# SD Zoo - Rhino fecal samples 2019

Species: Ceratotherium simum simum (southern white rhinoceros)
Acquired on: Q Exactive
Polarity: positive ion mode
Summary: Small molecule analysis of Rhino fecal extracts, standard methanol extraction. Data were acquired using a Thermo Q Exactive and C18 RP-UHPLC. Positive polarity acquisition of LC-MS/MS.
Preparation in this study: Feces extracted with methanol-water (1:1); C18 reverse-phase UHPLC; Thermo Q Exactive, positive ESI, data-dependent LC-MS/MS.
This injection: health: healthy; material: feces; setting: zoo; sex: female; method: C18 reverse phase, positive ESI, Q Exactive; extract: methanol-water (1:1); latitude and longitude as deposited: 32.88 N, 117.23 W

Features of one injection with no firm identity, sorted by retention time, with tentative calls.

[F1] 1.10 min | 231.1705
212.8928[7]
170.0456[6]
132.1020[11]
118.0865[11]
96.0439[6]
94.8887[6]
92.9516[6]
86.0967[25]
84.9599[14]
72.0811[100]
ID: Ion C11H23N2O3+, likely [M+H]+ of C11H22N2O3; structure open. Estimated probability 0.79.
Peaks:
- 72.0811: C4H10N+
- 86.0967: C5H12N+
- 96.0439: C5H6NO+
- 118.0865: C5H12NO2+
- 132.1020: C6H14NO2+ loss of C5H9NO
Candidates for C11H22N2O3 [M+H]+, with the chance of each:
- Valylleucine, CC(C)CC(NC(=O)C(N)C(C)C)C(=O)O (22%)
- something else (78%)

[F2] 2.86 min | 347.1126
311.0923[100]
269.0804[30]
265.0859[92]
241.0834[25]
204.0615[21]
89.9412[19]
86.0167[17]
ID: Ion C18H19O7+, likely [M+H]+ of C18H18O7; structure open. Estimated probability 0.87.
Peaks:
- 265.0859: C17H13O3+ loss of CH6O4
- 269.0804: C16H13O4+ loss of C2H6O3
- 311.0923: C18H15O5+ loss of 2 H2O
Candidates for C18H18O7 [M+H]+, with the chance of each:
- Icacenone, O=C1CC2C(CC3OC(=O)C4C3C23COC4(O)C(O)C3)c2occc21 (10%)
- O=C1OCC(C(O)c2ccc(O)c(O)c2)C1Cc1ccc(O)c(O)c1 (6%)
- O=C(O)CCCC1=C(CCCC(=O)O)C(=O)c2c(O)cccc2C1=O (3%)
- something else (81%)

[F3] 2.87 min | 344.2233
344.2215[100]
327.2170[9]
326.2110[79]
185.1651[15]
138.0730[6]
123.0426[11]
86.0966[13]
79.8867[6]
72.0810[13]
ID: Formula candidates: C21H30NO3+ (52% of fragment height). Top candidate: [M+H]+ of C21H29NO3. If C21H30NO3+: fragments: 326.2110 C21H28NO2+, 86.0966 C5H12N+, 72.0810 C4H10N+. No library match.

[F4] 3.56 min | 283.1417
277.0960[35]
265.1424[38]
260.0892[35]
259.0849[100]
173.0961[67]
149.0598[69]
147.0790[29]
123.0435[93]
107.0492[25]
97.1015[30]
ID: By mass alone: 107.0492 C7H7O+, 97.1015 C7H13+. No confident formula. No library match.

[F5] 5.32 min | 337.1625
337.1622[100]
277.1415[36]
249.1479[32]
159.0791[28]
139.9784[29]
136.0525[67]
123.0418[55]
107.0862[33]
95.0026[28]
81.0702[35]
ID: Ion formula probably C16H26NaO6+. Estimated probability 0.65.
Peaks:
- 81.0702: C6H9+
- 107.0862: C8H11+
- 123.0418: C5H8NaO2+
- 136.0525: C8H8O2+•
- 159.0791: C9H12NaO+
- 249.1479: C15H21O3+ loss of CH5NaO3
- 277.1415: C14H22NaO4+ loss of C2H4O2
- 337.1622: C16H26NaO6+ (precursor)
Candidates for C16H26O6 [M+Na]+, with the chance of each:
- CC(=O)OCC(C)C1CC(OC(C)=O)C(C)C1COC(C)=O (17%)
- something else (83%)

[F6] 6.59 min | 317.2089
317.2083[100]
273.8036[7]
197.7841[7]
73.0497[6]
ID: Ion formula probably C18H30NaO3+. This ion alone may not settle the call.

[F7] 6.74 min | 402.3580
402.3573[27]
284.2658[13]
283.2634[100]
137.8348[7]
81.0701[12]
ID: Ion formula probably C23H48NO4+. Estimated probability 0.88.
Peaks:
- 81.0701: C6H9+
- 283.2634: C18H35O2+
- 402.3573: C23H48NO4+ (precursor)

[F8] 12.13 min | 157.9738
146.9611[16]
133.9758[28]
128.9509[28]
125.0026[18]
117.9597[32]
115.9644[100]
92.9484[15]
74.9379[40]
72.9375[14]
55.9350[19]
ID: Likely inorganic or metal-containing ion. Estimated probability 0.80.
